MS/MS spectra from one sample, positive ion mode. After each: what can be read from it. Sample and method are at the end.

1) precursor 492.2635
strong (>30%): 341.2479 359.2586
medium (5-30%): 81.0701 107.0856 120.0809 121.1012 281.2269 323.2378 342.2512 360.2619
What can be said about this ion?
Ion C23H42NO8S+, likely [M+NH4]+ of C23H38O8S; structure open. Elutes at 202 s.

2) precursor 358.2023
strong (>30%): 81.0702 [C6H9+] 163.0756 [C10H11O2+ loss of C11H17NO2] 340.1911 [C21H26NO3+ loss of H2O]
medium (5-30%): 93.0700 [C7H9+] 95.0857 [C7H11+] 105.0336 [C7H5O+] 109.0651 [C7H9O+] 109.1014 [C8H13+] 121.1014 238.1232 [C16H16NO+ loss of C5H12O3]
Which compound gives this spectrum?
Ion formula C21H28NO4+; adduct and structure open. This scan alone may not settle the call. Elutes at 202 s.

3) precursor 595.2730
strong (>30%): 126.0222 301.1073 464.2836
medium (5-30%): 86.0967 [C5H12N+] 161.1327 [C12H17+] 201.1638 [C15H21+] 208.0642 [C13H8N2O+•] 215.1799 [C16H23+] 302.1113 329.1019
Annotation?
Best ion formula, uncertain: C29H40N4NaO8+. This scan alone may not settle the call. Elutes at 203 s.

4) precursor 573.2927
strong (>30%): 86.0966 [C5H12N+] 116.0708 [C5H10NO2+] 120.0809 [C8H10N+] 152.0708 [C8H10NO2+] 170.0813 [C8H12NO3+] 263.1392 [C14H19N2O3+] 265.1550 [C14H21N2O3+] 283.1656 [C14H23N2O4+] 293.1499 [C15H21N2O4+] 311.1605 [C15H23N2O5+]
Identity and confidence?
Best ion formula, uncertain: C29H41N4O8+. Another ion of the same compound would help confirm this. Elutes at 204 s.

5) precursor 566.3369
strong (>30%): 95.0857 [C7H11+] 159.1018 [C8H15O3+] 253.1954 [C19H25+] 259.1080 379.3001 397.3106 415.3211 416.3239 433.3317
medium (5-30%): 398.3134
What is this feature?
Best ion formula, uncertain: C27H52NO9S+. Elutes at 204 s.

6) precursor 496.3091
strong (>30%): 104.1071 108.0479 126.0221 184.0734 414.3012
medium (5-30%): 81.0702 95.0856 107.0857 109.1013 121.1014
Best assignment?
Tentative formulas, best first: C27H46NO5S+, score 0.89. If right, neutral C27H45NO5S, [M+H]+. If C27H46NO5S+: fragment formulas: 414.3012 C26H40NO3+, 126.0221 C2H8NO3S+, 109.1013 C8H13+, 108.0479 C3H10NOS+, 107.0857 C8H11+, 104.1071 C5H14NO+, 95.0856 C7H11+, 81.0702 C6H9+. Elutes at 204 s.

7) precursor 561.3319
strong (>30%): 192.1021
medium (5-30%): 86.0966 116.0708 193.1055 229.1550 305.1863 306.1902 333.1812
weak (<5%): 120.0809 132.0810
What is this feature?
Fragments with one fitting formula: 116.0708 C5H10NO2+, 86.0966 C5H12N+. Elutes at 204 s.

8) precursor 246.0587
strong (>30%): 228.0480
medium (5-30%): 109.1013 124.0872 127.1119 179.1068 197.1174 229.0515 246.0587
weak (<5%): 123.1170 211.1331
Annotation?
Neutral losses: H2O to 228.0480. Tentative formulas, best first: C7H13NNaO7+, score 0.39; C13H12NO2S+, score 0.27. Elutes at 205 s.

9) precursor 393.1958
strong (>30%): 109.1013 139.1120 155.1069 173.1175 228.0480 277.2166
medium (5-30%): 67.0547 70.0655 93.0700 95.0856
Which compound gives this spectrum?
Fragments with one fitting formula: 173.1175 C9H17O3+, 155.1069 C9H15O2+, 139.1120 C9H15O+, 109.1013 C8H13+, 95.0856 C7H11+, 93.0700 C7H9+, 70.0655 C4H8N+, 67.0547 C5H7+. Tentative formulas, best first: C19H29N4O3S+, score 0.37. Elutes at 205 s.

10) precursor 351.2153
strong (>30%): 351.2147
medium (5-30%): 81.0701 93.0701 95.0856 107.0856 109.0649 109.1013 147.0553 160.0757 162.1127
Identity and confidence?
Fragments with one fitting formula: 162.1127 C7H16NO3+, 109.1013 C8H13+, 109.0649 C7H9O+, 107.0856 C8H11+, 95.0856 C7H11+, 93.0701 C7H9+, 81.0701 C6H9+. Elutes at 207 s.

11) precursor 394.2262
strong (>30%): 67.0547 [C5H7+] 72.0812 81.0702 [C6H9+] 93.0701 [C7H9+] 95.0857 [C7H11+] 107.0857 [C8H11+] 277.2167 279.2324 293.1388 359.2706
Which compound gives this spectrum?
Ion formula C18H36NO6S+; adduct and structure open. This scan alone may not settle the call. Elutes at 208 s.

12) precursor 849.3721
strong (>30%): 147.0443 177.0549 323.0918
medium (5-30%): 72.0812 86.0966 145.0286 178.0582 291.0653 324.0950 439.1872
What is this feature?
Fragments with one fitting formula: 86.0966 C5H12N+, 72.0812 C4H10N+. Elutes at 208 s.

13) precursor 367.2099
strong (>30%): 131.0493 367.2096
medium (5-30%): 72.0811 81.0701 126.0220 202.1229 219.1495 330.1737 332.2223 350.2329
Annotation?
Best ion formula, uncertain: C18H32NaO6+. Elutes at 210 s.

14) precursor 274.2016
strong (>30%): 81.0702 [C6H9+ loss of C8H19NO4] 105.0701 [C8H9+ loss of C6H19NO4] 107.0858 [C8H11+ loss of C6H17NO4] 119.0858 [C9H11+ loss of C5H17NO4] 133.1014 [C10H13+ loss of C4H15NO4] 135.1169 [C10H15+ loss of C4H13NO4] 144.0446 147.1170 [C11H15+ loss of C3H13NO4] 149.0963 [C10H13O+ loss of C4H15NO3] 234.0591
Identity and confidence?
Ion formula C14H28NO4+; adduct and structure open. Elutes at 212 s.

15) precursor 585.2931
strong (>30%): 116.0708 [C5H10NO2+] 120.0809 [C8H10N+] 182.0814 [C9H12NO3+] 295.1656 [C15H23N2O4+] 323.1606 [C16H23N2O5+]
medium (5-30%): 70.0655 [C4H8N+] 86.0967 [C5H12N+] 210.0765 [C10H12NO4+] 263.1395 [C14H19N2O3+] 296.1691
What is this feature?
Ion C30H41N4O8+, likely [M+H]+ of C30H40N4O8; structure open. Elutes at 213 s.

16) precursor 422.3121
strong (>30%): 109.1013 [C8H13+] 229.1437 [C12H21O4+ loss of C9H23NO3]
medium (5-30%): 67.0547 [C5H7+] 81.0701 [C6H9+] 126.0221 155.1068 [C9H15O2+] 173.1174 [C9H17O3+] 230.1470 269.1750 371.2583
Best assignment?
Probably MG 18:1;O3, C21H40O7, as [M+NH4]+. Elutes at 213 s.

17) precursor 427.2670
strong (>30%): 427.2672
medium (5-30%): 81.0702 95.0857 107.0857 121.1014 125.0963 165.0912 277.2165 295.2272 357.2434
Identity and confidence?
Fragments with one fitting formula: 125.0963 C8H13O+, 107.0857 C8H11+, 95.0857 C7H11+, 81.0702 C6H9+. Elutes at 213 s.

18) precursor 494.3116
strong (>30%): 81.0701 [C6H9+] 95.0856 [C7H11+] 136.0759 [C8H10NO+] 180.1023 [C10H14NO2+] 182.0813 [C9H12NO3+] 287.1645 [C18H23O3+] 304.1916 [C18H26NO3+ loss of C9H18O4] 312.1960 330.2069 [C20H28NO3+ loss of C7H16O4] 376.2121 [C21H30NO5+ loss of C6H14O2]
What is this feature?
Best ion formula, uncertain: C27H44NO7+. This scan alone may not settle the call. Elutes at 213 s.

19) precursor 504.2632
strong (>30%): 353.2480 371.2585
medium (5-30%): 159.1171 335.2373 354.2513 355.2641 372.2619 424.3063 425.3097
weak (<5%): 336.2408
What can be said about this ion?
Ion C24H42NO8S+, likely [M+NH4]+ of C24H38O8S; structure open. Elutes at 214 s.

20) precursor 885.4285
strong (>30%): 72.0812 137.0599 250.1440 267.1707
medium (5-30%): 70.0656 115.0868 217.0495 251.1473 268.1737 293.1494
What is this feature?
Fragments with one fitting formula: 137.0599 C8H9O2+, 115.0868 C5H11N2O+, 72.0812 C4H10N+, 70.0656 C4H8N+. Elutes at 214 s.

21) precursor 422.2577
strong (>30%): 67.0546 [C5H7+] 81.0702 [C6H9+] 109.1014 [C8H13+] 125.0963 [C8H13O+] 126.0221 [C2H8NO3S+] 155.1068 [C9H15O2+] 173.1174 [C9H17O3+] 195.1382 [C12H19O2+] 229.1437 [C12H21O4+ loss of C8H19NO2S] 277.2166 [C18H29O2+ loss of C2H11NO4S]
Best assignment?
A weak lead: FA 18:1;O2 amide of taurine, C20H39NO6S, [M+H]+. Elutes at 215 s.

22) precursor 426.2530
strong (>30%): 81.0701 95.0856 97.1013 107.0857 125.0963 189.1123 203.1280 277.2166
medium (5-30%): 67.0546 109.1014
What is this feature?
Fragments with one fitting formula: 125.0963 C8H13O+, 109.1014 C8H13+, 107.0857 C8H11+, 97.1013 C7H13+, 95.0856 C7H11+, 81.0701 C6H9+, 67.0546 C5H7+. Tentative formulas, best first: C19H40NO7S+, score 0.10. Elutes at 216 s.

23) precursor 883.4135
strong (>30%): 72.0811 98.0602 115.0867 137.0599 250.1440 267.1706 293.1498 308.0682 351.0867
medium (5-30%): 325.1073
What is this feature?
Fragments with one fitting formula: 137.0599 C8H9O2+, 115.0867 C5H11N2O+, 98.0602 C5H8NO+, 72.0811 C4H10N+. Elutes at 216 s.

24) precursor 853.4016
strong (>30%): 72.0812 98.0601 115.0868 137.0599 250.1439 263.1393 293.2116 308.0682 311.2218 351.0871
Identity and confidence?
Fragments with one fitting formula: 137.0599 C8H9O2+, 115.0868 C5H11N2O+, 98.0601 C5H8NO+, 72.0812 C4H10N+. Elutes at 216 s.

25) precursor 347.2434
strong (>30%): 275.2009 [C18H27O2+ loss of H8O4] 293.2114 [C18H29O3+ loss of 3 H2O]
medium (5-30%): 81.0701 [C6H9+] 93.0700 [C7H9+] 95.0856 [C7H11+] 109.1013 [C8H13+] 121.1013 133.1013 [C10H13+] 276.2043 294.2149
Annotation?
Ion C18H35O6+, likely [M+H]+ of C18H34O6; structure open. Elutes at 217 s.
Possible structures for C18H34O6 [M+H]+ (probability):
Phloionic acid, O=C(O)CCCCCCCC(O)C(O)CCCCCCCC(=O)O 0.30
none of these 0.70

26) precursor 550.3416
strong (>30%): 109.1014 [C8H13+] 253.1954 [C19H25+] 381.3159 399.3264 417.3370
medium (5-30%): 81.0702 [C6H9+] 107.0857 [C8H11+] 143.1069 [C8H15O2+] 145.1014 [C11H13+] 400.3298
Which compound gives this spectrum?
Ion C27H52NO8S+, likely [M+NH4]+ of C27H48O8S; structure open. Elutes at 217 s.
Possible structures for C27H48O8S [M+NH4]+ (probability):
CC(CCCC(C)(O)COS(=O)(=O)O)C1CCC2C3C(O)CC4CC(O)CCC4(C)C3CC(O)C12C 0.14
5b-Cyprinol sulfate, CC(CCCC(CO)COS(=O)(=O)O)C1CCC2C3C(O)CC4CC(O)CCC4(C)C3CC(O)C12C 0.06
CC(CO)C(CCC(C)C1CCC2C3C(O)CC4CC(O)CCC4(C)C3CC(O)C12C)OS(=O)(=O)O (in silico) 0.03
none of these 0.77

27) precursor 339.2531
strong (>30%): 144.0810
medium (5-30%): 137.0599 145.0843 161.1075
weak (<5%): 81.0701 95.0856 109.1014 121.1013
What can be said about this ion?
Ion formula C20H35O4+; adduct and structure open. This scan alone may not settle the call. Some main peaks are unassigned, so the spectrum may be mixed. Elutes at 218 s.

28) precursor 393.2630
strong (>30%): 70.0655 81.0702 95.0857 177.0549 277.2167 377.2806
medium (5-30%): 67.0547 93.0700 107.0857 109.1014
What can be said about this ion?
Fragments with one fitting formula: 109.1014 C8H13+, 107.0857 C8H11+, 95.0857 C7H11+, 93.0700 C7H9+, 81.0702 C6H9+, 70.0655 C4H8N+, 67.0547 C5H7+. Elutes at 218 s.

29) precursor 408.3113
strong (>30%): 355.2637 [C24H35O2+ loss of 2 H2O + NH3]
medium (5-30%): 81.0702 [C6H9+] 107.0857 [C8H11+] 133.1014 [C10H13+] 159.1171 [C12H15+] 213.1640 [C16H21+ loss of C8H21NO4] 293.2116 [C18H29O3+ loss of C6H13NO] 355.2309 356.2671 373.2743 [C24H37O3+ loss of H2O + NH3]
Which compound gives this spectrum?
[M+NH4]+ of C24H38O4; a weak lead is 7alpha-hydroxy-3-oxo-5beta-cholan-24-oate, CC(CCC(=O)O)C1CCC2C3C(O)CC4CC(=O)CCC4(C)C3CCC12C or something close to it. Likely class: Steroids and steroid derivatives. Elutes at 218 s.
Possible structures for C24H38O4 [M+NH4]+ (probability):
Apocholic acid, CC(CCC(=O)O)C1CCC2=C3CCC4CC(O)CCC4(C)C3CC(O)C21C 0.30
7alpha-hydroxy-3-oxo-5beta-cholan-24-oate, CC(CCC(=O)O)C1CCC2C3C(O)CC4CC(=O)CCC4(C)C3CCC12C 0.12
none of these 0.58

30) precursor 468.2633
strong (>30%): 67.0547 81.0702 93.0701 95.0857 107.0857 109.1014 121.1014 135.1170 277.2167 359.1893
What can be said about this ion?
Fragments with one fitting formula: 135.1170 C10H15+, 109.1014 C8H13+, 107.0857 C8H11+, 95.0857 C7H11+, 93.0701 C7H9+, 81.0702 C6H9+, 67.0547 C5H7+. Tentative formulas, best first: C21H42NO8S+, score 0.35. Elutes at 219 s.

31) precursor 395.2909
strong (>30%): 70.0656 [C4H8N+] 177.0549 [C10H9O3+]
medium (5-30%): 95.0857 [C7H11+] 131.0494 [C9H7O+] 145.0287 [C9H5O2+] 178.0582 202.1229 [C13H16NO+ loss of C9H23NO3] 219.1496 [C13H19N2O+ loss of C9H20O3] 377.2805 [C22H37N2O3+ loss of H2O] 395.2910 [C22H39N2O4+ precursor]
What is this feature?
Best ion formula, uncertain: C22H39N2O4+. Elutes at 219 s.

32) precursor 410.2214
strong (>30%): 81.0702 [C6H9+] 93.0701 [C7H9+] 95.0856 [C7H11+] 109.1013 [C8H13+] 133.1014 [C10H13+] 135.1170 [C10H15+] 137.0964 [C9H13O+] 151.1120 [C10H15O+] 275.2010 293.2115
What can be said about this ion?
Best ion formula, uncertain: C18H36NO7S+. Elutes at 220 s.

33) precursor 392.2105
strong (>30%): 81.0701 [C6H9+] 93.0700 [C7H9+] 97.1013 [C7H13+] 107.0857 [C8H11+] 125.0963 [C8H13O+] 149.0236 [C8H5O3+] 171.1018 [C9H15O3+] 189.1123 [C9H17O4+] 275.2010 277.2166
What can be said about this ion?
Best ion formula, uncertain: C18H34NO6S+. This scan alone may not settle the call. Elutes at 220 s.

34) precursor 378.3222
strong (>30%): 67.0547 [C5H7+] 72.0812 81.0701 [C6H9+] 93.0700 [C7H9+] 95.0857 [C7H11+] 107.0856 [C8H11+] 109.1014 [C8H13+] 263.0819 309.0875 361.2362
What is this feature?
Best ion formula, uncertain: C20H44NO5+. The call may need more than this one scan. Elutes at 221 s.

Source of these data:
Sample origin: Mus musculus
Acquired on: Q Exactive
Preparation in this study: Feces extracted with cold 50% methanol (10 uL per mg), bead homogenized. UHPLC Kinetex C18, water/acetonitrile with 0.1% formic acid, 10 min gradient, Q Exactive, positive ESI, DDA.
Sample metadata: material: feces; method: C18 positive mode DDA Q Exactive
Dataset: Maternal Infant Mouse Antibiotics
Tags: antibiotics, milk
Repository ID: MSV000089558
